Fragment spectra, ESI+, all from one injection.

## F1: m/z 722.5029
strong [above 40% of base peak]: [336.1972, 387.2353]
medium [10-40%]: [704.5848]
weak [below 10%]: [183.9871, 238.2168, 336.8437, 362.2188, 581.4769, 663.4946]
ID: Ranked ion formulas (unconfirmed): C41H73NO7P+, score 0.08. RT 51.5 min.

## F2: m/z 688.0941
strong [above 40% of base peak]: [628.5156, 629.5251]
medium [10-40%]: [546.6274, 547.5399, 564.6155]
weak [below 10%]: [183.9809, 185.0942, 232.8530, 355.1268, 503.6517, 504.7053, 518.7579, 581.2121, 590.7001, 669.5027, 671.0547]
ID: Likely inorganic or metal-containing ion. (p = 0.65). RT 51.9 min.

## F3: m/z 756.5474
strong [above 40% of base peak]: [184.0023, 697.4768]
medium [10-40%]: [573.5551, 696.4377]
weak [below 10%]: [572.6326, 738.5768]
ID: Mass differences fit C3H9N to 697.4768. Ranked ion formulas (unconfirmed): C42H79NO8P+, score 0.52. The first would be C42H78NO8P as [M+H]+. Assuming C42H79NO8P+: main product ions: 697.4768 C39H70O8P+, 573.5551 C39H73O2+. RT 51.4 min.

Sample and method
Sample origin: Mus musculus
Preparation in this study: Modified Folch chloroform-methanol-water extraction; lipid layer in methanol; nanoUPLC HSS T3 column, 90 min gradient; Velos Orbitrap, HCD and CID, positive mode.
This injection: method: LC-MS/MS lipidomics, HSS T3 column, Velos Orbitrap, positive mode; material: lung; strain: C57BL/6J
Data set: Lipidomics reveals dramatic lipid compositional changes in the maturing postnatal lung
